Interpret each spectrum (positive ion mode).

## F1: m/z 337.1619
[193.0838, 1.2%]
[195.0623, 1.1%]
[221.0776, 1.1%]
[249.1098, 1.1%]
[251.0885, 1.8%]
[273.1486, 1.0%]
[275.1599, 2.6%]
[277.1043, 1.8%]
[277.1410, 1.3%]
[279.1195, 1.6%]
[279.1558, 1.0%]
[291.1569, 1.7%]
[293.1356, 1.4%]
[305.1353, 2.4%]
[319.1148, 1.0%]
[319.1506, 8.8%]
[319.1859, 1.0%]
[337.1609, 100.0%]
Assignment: C16H26NaO6+; most likely C16H26O6 as [M+Na]+. No structure assigned. This scan alone may not settle the call. RT 304 s.
Fragment ions: m/z 193.0838 C9H14NaO3+ | m/z 195.0623 C8H12NaO4+ | m/z 221.0776 C10H14NaO4+ | m/z 249.1098 C12H18NaO4+ (C4H8O2 lost) | m/z 251.0885 C11H16NaO5+ (C5H10O lost) | m/z 275.1599 C15H24NaO3+ (CH2O3 lost) | m/z 277.1043 C13H18NaO5+ (C3H8O lost) | m/z 277.1410 C14H22NaO4+ (C2H4O2 lost) | m/z 279.1195 C13H20NaO5+ (C3H6O lost) | m/z 279.1558 C14H24NaO4+ (C2H2O2 lost) | m/z 291.1569 C15H24NaO4+ (CH2O2 lost) | m/z 293.1356 C14H22NaO5+ (C2H4O lost) | m/z 305.1353 C15H22NaO5+ (CH4O lost) | m/z 319.1506 C16H24NaO5+ (H2O lost) | m/z 337.1609 C16H26NaO6+ (precursor)

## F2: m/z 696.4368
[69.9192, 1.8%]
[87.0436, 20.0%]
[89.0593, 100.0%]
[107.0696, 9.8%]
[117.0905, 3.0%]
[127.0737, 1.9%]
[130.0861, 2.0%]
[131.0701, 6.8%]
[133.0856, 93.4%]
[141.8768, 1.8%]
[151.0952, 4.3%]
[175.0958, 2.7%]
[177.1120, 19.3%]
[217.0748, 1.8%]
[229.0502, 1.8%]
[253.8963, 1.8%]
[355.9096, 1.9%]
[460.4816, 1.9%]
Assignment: Likely HO-PEG15-OH, OCCOCCOCCOCCOCCOCCOCCOCCOCCOCCOCCOCCOCCOCCOCCO (C30H62O16, [M+NH4]+). RT 266 s.
Fragment ions: m/z 87.0436 C4H7O2+ | m/z 89.0593 C4H9O2+ (*CCOCCO) | m/z 107.0696 C4H11O3+ (*OCCOCCO) | m/z 131.0701 C6H11O3+ | m/z 133.0856 C6H13O3+ (*CCOCCOCCO) | m/z 151.0952 C6H15O4+ (*OCCOCCOCCO) | m/z 177.1120 C8H17O4+ (*CCOCCOCCOCCO)
Ranked candidates for C30H62O16 [M+NH4]+: HO-PEG15-OH, OCCOCCOCCOCCOCCOCCOCCOCCOCCOCCOCCOCCOCCOCCOCCO: 0.88 | something else: 0.12

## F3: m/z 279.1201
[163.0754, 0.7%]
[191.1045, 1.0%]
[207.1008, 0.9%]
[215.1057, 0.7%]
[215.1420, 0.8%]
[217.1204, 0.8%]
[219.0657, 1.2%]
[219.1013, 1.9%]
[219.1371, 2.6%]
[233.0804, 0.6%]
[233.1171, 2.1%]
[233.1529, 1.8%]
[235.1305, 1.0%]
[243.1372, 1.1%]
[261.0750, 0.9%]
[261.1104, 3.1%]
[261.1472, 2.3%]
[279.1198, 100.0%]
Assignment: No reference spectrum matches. No confident formula. Precursor loses H2O to 261.1104, CO2 to 235.1305. RT 264 s.

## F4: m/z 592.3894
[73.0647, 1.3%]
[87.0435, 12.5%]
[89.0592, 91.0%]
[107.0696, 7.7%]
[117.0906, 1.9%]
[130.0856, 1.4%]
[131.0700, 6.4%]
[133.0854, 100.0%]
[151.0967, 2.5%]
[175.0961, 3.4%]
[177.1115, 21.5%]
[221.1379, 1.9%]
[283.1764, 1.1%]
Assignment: C26H58NO13+; most likely C26H54O13 as [M+NH4]+. No structure assigned. RT 240 s.
Fragment ions: m/z 87.0435 C4H7O2+ | m/z 89.0592 C4H9O2+ | m/z 107.0696 C4H11O3+ | m/z 131.0700 C6H11O3+ | m/z 133.0854 C6H13O3+ | m/z 177.1115 C8H17O4+
Ranked candidates for C26H54O13 [M+NH4]+: CCOCCOCCOCCOCCOCCOCCOCCOCCOCCOCCOCCOCCO: 0.43 | OCCOCCOCCOCCOCCOCCCCOCCOCCOCCOCCOCCOCCO: 0.05 | something else: 0.52

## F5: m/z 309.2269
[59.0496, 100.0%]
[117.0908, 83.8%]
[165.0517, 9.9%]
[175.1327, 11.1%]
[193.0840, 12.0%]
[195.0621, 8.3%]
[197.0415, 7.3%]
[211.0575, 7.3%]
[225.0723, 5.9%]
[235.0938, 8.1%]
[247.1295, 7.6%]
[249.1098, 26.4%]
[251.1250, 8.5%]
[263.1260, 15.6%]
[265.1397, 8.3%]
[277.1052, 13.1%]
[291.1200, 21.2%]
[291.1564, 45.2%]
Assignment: [M+H]+ of C15H32O6; probably PPG (5), CC(O)COC(C)COC(C)COC(C)COC(C)CO or a near isomer. RT 298 s.
Fragment ions: m/z 59.0496 C3H7O+ | m/z 117.0908 C6H13O2+ | m/z 175.1327 C9H19O3+
Ranked candidates for C15H32O6 [M+H]+: PPG (5), CC(O)COC(C)COC(C)COC(C)COC(C)CO: 0.41 | something else: 0.59

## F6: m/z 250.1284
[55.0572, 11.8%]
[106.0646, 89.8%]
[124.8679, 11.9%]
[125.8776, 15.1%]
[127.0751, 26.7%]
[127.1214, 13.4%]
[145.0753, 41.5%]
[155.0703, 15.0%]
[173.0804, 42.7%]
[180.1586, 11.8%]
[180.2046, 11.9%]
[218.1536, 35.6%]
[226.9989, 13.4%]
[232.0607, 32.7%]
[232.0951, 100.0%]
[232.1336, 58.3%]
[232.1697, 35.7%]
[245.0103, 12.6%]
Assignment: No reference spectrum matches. No confident formula. Low-mass fragments fit 145.0753 C9H9N2+, 127.0751 C7H11O2+. RT 211 s.

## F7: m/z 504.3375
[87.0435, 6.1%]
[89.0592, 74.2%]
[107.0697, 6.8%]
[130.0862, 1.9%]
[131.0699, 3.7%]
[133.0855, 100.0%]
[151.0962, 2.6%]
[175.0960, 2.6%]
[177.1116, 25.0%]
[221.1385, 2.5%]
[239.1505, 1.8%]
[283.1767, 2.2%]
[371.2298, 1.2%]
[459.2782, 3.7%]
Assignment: [M+NH4]+ of C22H46O11; best candidate, uncertain: CCOCCOCCOCCOCCOCCOCCOCCOCCOCCOCCO. RT 218 s.
Fragment ions: m/z 87.0435 C4H7O2+ | m/z 89.0592 C4H9O2+ | m/z 107.0697 C4H11O3+ | m/z 133.0855 C6H13O3+ | m/z 177.1116 C8H17O4+
Ranked candidates for C22H46O11 [M+NH4]+: CCOCCOCCOCCOCCOCCOCCOCCOCCOCCOCCO: 0.64 | OCCOCCOCCOCCOCCCCOCCOCCOCCOCCOCCO: 0.03 | something else: 0.33

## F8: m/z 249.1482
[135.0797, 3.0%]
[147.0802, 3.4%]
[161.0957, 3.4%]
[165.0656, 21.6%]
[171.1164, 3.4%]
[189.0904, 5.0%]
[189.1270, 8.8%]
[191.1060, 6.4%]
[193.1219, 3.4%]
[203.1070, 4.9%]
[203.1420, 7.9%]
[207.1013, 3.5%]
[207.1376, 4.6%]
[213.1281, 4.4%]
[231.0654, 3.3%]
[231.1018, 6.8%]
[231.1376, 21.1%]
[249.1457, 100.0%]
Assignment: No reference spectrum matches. No confident formula. Precursor loses H2O to 231.1376, CH2O2 to 203.1420, C2H6O to 203.1070, C2H4O2 to 189.1270. Low-mass fragments fit 171.1164 C13H15+. RT 318 s.

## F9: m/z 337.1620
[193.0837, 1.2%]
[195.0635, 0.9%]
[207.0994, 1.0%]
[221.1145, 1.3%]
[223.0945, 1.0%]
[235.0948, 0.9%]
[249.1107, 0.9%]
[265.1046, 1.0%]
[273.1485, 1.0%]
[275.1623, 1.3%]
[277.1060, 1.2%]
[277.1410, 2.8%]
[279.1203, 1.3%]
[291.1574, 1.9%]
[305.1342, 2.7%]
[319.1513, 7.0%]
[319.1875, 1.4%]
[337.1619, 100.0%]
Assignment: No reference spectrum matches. Ranked ion formulas (unconfirmed): C16H26NaO6+ 0.20. Precursor loses H2O to 319.1513, CH2O2 to 291.1574, C2H4O2 to 277.1410. RT 328 s.

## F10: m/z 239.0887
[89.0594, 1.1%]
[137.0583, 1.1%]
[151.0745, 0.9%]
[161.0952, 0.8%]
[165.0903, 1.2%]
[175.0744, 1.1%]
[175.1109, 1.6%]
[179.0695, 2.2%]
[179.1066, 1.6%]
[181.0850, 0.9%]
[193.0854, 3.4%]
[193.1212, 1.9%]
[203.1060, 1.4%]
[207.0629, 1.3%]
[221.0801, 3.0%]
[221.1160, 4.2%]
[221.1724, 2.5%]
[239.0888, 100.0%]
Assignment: The ion is C10H16NaO5+. This ion alone may not settle the call. RT 211 s.

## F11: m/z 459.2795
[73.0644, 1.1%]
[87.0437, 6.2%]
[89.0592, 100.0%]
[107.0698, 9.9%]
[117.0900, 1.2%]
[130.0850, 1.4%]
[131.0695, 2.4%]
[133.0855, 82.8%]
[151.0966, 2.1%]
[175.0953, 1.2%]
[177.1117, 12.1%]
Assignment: Likely decaethylene glycol, OCCOCCOCCOCCOCCOCCOCCOCCOCCOCCO (C20H42O11, [M+H]+). RT 218 s.
Fragment ions: m/z 87.0437 C4H7O2+ | m/z 89.0592 C4H9O2+ (*CCOCCO) | m/z 107.0698 C4H11O3+ (*OCCOCCO) | m/z 133.0855 C6H13O3+ (*CCOCCOCCO) | m/z 177.1117 C8H17O4+ (*CCOCCOCCOCCO)
Ranked candidates for C20H42O11 [M+H]+: decaethylene glycol, OCCOCCOCCOCCOCCOCCOCCOCCOCCOCCO: 0.70 | something else: 0.30

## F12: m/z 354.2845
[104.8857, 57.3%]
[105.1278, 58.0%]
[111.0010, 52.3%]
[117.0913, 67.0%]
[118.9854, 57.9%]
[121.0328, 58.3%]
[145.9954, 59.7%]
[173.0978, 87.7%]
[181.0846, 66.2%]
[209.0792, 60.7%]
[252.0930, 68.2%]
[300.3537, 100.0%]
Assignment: The ion is C17H40NO6+. This scan alone may not settle the call. RT 300 s.

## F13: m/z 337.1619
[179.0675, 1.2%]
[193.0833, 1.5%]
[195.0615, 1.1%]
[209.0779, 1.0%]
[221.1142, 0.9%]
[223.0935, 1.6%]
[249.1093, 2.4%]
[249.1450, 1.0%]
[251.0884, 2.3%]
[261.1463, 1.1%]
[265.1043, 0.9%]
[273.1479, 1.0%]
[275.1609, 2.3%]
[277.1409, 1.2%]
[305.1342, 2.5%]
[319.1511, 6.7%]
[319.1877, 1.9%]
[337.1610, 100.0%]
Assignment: C16H26NaO6+; most likely C16H26O6 as [M+Na]+. No structure assigned. This scan alone may not settle the call. RT 320 s.
Fragment ions: m/z 179.0675 C8H12NaO3+ | m/z 193.0833 C9H14NaO3+ | m/z 195.0615 C8H12NaO4+ | m/z 209.0779 C9H14NaO4+ | m/z 221.1142 C11H18NaO3+ | m/z 223.0935 C10H16NaO4+ | m/z 249.1093 C12H18NaO4+ (C4H8O2 lost) | m/z 249.1450 C13H22NaO3+ (C3H4O3 lost) | m/z 251.0884 C11H16NaO5+ (C5H10O lost) | m/z 261.1463 C14H22NaO3+ (C2H4O3 lost) | m/z 265.1043 C12H18NaO5+ (C4H8O lost) | m/z 275.1609 C15H24NaO3+ (CH2O3 lost) | m/z 277.1409 C14H22NaO4+ (C2H4O2 lost) | m/z 305.1342 C15H22NaO5+ (CH4O lost) | m/z 319.1511 C16H24NaO5+ (H2O lost) | m/z 337.1610 C16H26NaO6+ (precursor)

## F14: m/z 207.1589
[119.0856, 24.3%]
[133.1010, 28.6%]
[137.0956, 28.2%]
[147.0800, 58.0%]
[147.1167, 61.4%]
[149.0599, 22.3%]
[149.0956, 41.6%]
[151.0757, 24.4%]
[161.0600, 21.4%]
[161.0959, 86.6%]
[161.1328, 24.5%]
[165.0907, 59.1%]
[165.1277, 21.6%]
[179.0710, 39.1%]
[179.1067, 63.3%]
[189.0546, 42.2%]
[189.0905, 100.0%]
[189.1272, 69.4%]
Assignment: The ion is C10H23O4+. This scan alone may not settle the call. RT 252 s.

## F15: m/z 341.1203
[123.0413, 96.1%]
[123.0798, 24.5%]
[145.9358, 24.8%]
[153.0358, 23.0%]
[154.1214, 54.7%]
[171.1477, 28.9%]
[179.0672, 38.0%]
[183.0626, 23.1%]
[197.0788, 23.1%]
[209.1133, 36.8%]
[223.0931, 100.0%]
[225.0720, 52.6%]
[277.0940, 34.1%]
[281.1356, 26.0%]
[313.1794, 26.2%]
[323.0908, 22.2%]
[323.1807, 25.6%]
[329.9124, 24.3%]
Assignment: Best ion formula, uncertain: C14H22NaO8+. RT 319 s.

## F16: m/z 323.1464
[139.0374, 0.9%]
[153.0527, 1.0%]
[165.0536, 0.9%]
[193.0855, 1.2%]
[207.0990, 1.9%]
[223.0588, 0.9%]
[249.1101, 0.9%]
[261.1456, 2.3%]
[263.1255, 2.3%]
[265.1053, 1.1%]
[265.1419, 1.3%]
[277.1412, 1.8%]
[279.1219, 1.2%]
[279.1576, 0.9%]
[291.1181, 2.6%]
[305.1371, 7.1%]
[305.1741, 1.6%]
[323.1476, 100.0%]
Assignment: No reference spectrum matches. No confident formula. Precursor loses CO2 to 279.1576, CH2O2 to 277.1412, C2H4O2 to 263.1255. RT 292 s.

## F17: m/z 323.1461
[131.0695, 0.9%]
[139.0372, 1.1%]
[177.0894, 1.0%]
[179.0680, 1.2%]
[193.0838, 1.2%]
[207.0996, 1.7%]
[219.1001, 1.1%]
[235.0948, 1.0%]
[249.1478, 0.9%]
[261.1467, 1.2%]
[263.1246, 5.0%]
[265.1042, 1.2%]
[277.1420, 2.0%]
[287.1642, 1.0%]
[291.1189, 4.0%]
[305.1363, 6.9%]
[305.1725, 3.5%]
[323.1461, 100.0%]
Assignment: Best ion formula, uncertain: C15H24NaO6+. This scan alone may not settle the call. RT 303 s.
Fragment ions: m/z 131.0695 C6H11O3+ | m/z 179.0680 C8H12NaO3+ | m/z 193.0838 C9H14NaO3+ | m/z 219.1001 C13H15O3+ | m/z 235.0948 C13H15O4+ (C2H9NaO2 lost) | m/z 249.1478 C15H21O3+ (H3NaO3 lost) | m/z 263.1246 C13H20NaO4+ (C2H4O2 lost) | m/z 265.1042 C12H18NaO5+ (C3H6O lost) | m/z 291.1189 C14H20NaO5+ (CH4O lost) | m/z 305.1363 C15H22NaO5+ (H2O lost) | m/z 323.1461 C15H24NaO6+ (precursor)

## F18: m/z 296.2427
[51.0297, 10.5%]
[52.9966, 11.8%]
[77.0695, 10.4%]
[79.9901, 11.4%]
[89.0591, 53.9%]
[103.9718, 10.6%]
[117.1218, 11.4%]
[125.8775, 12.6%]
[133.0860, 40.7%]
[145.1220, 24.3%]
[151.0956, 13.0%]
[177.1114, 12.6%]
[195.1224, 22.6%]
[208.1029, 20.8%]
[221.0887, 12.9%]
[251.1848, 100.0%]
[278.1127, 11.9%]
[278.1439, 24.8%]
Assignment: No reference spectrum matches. No confident formula. Precursor loses C2H7N to 251.1848. Low-mass fragments fit 89.0591 C4H9O2+. Possible markers: 89.0591 (polyethylene glycol unit). RT 307 s.

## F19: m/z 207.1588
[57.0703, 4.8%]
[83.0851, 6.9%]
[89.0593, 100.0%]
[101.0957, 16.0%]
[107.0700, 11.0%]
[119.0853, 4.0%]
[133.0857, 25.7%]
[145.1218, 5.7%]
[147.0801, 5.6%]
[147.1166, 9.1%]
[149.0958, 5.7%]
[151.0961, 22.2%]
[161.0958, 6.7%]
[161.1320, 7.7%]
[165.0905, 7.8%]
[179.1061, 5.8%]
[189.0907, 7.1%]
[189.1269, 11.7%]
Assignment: [M+H]+ of C10H22O4; best candidate, uncertain: Triethylene glycol monobutyl ether, CCCCOCCOCCOCCO. Class: Organooxygen compounds. RT 286 s.
Fragment ions: m/z 57.0703 C4H9+ | m/z 83.0851 C6H11+ | m/z 89.0593 C4H9O2+ | m/z 101.0957 C6H13O+ | m/z 107.0700 C4H11O3+ | m/z 133.0857 C6H13O3+ (C4H10O lost) | m/z 145.1218 C8H17O2+ (C2H6O2 lost) | m/z 151.0961 C6H15O4+ (C4H8 lost)
Ranked candidates for C10H22O4 [M+H]+: Triethylene glycol monobutyl ether, CCCCOCCOCCOCCO: 0.64 | something else: 0.36

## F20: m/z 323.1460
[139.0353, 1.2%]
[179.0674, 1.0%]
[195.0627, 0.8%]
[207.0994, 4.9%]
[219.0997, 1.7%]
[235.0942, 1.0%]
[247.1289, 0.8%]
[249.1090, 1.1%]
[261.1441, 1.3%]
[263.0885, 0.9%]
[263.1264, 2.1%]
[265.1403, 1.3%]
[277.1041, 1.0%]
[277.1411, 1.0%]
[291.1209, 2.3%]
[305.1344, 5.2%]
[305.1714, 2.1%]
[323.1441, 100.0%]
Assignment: Best ion formula, uncertain: C15H24NaO6+. This scan alone may not settle the call. RT 289 s.
Fragment ions: m/z 139.0353 C5H8NaO3+ | m/z 179.0674 C8H12NaO3+ | m/z 195.0627 C8H12NaO4+ | m/z 207.0994 C10H16NaO3+ | m/z 235.0942 C11H16NaO4+ (C4H8O2 lost) | m/z 247.1289 C13H20NaO3+ (C2H4O3 lost) | m/z 249.1090 C12H18NaO4+ (C3H6O2 lost) | m/z 263.0885 C12H16NaO5+ (C3H8O lost) | m/z 263.1264 C15H19O4+ (H5NaO2 lost) | m/z 265.1403 C13H22NaO4+ (C2H2O2 lost) | m/z 277.1041 C13H18NaO5+ (C2H6O lost) | m/z 277.1411 C14H22NaO4+ (CH2O2 lost) | m/z 305.1344 C15H22NaO5+ (H2O lost) | m/z 323.1441 C15H24NaO6+ (precursor)

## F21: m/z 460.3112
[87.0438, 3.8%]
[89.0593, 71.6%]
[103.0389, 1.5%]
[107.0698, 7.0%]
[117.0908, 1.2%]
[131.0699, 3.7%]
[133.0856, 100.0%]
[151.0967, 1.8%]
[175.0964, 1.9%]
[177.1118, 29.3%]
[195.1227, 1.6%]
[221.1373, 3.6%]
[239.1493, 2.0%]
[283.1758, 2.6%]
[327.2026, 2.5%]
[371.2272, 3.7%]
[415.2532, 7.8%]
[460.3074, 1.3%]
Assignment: [M+NH4]+ of C20H42O10; best candidate, uncertain: PEG-10EO, CCOCCOCCOCCOCCOCCOCCOCCOCCOCCO. RT 204 s.
Fragment ions: m/z 89.0593 C4H9O2+ | m/z 107.0698 C4H11O3+ | m/z 133.0856 C6H13O3+ | m/z 177.1118 C8H17O4+ | m/z 415.2532 C18H39O10+ (C2H7N lost) | m/z 460.3074 C20H46NO10+ (precursor)
Ranked candidates for C20H42O10 [M+NH4]+: PEG-10EO, CCOCCOCCOCCOCCOCCOCCOCCOCCOCCO: 0.54 | something else: 0.46

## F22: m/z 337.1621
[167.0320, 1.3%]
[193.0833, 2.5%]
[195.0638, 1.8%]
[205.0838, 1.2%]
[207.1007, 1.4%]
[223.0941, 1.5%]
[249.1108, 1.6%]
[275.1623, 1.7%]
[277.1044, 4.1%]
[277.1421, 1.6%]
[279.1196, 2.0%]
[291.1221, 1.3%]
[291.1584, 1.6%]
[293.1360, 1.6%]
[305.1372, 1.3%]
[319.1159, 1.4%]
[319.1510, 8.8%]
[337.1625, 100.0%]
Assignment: Best ion formula, uncertain: C16H26NaO6+. This spectrum alone may not be enough to confirm it. RT 292 s.
Fragment ions: m/z 167.0320 C6H8NaO4+ | m/z 193.0833 C9H14NaO3+ | m/z 195.0638 C10H11O4+ | m/z 205.0838 C10H14NaO3+ | m/z 207.1007 C12H15O3+ | m/z 223.0941 C10H16NaO4+ | m/z 249.1108 C14H17O4+ (C2H9NaO2 lost) | m/z 277.1044 C13H18NaO5+ (C3H8O lost) | m/z 277.1421 C16H21O4+ (H5NaO2 lost) | m/z 279.1196 C13H20NaO5+ (C3H6O lost) | m/z 293.1360 C14H22NaO5+ (C2H4O lost) | m/z 319.1510 C16H24NaO5+ (H2O lost) | m/z 337.1625 C16H26NaO6+ (precursor)

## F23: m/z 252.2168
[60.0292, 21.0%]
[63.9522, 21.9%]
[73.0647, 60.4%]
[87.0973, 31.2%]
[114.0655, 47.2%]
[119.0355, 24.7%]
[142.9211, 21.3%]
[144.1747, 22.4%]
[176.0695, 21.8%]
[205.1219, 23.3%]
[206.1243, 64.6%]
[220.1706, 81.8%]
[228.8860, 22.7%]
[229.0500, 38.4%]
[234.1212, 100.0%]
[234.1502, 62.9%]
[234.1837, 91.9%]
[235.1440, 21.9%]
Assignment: Best ion formula, uncertain: C12H30NO4+. This scan alone may not settle the call. RT 258 s.

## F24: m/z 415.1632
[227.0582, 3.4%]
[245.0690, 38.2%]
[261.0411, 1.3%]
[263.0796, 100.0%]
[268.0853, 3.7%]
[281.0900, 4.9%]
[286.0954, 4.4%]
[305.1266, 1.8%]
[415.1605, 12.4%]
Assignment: Likely metal adduct ion. RT 273 s.

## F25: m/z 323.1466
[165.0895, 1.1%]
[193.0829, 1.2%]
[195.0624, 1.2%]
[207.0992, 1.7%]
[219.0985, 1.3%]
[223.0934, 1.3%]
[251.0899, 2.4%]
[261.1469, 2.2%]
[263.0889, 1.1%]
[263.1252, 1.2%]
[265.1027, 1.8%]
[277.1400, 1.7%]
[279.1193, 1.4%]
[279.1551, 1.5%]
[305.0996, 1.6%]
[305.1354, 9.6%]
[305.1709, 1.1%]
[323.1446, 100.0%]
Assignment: Best ion formula, uncertain: C15H24NaO6+. RT 269 s.
Fragment ions: m/z 165.0895 C10H13O2+ | m/z 193.0829 C9H14NaO3+ | m/z 195.0624 C8H12NaO4+ | m/z 207.0992 C10H16NaO3+ | m/z 219.0985 C11H16NaO3+ | m/z 223.0934 C10H16NaO4+ | m/z 263.0889 C12H16NaO5+ (C3H8O lost) | m/z 263.1252 C13H20NaO4+ (C2H4O2 lost) | m/z 265.1027 C12H18NaO5+ (C3H6O lost) | m/z 277.1400 C14H22NaO4+ (CH2O2 lost) | m/z 279.1193 C13H20NaO5+ (C2H4O lost) | m/z 279.1551 C14H24NaO4+ (CO2 lost) | m/z 305.1354 C15H22NaO5+ (H2O lost) | m/z 323.1446 C15H24NaO6+ (precursor)

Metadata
Source given for the study: environmental samples
Mass spectrometer: LTQ Orbitrap Elite
Preparation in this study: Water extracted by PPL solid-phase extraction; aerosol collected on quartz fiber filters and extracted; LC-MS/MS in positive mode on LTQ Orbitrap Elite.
Setting: coastal air
Latitude and longitude as deposited: 32.87 N, 117.25 W
Method: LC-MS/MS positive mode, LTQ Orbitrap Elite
Material: aerosol
Data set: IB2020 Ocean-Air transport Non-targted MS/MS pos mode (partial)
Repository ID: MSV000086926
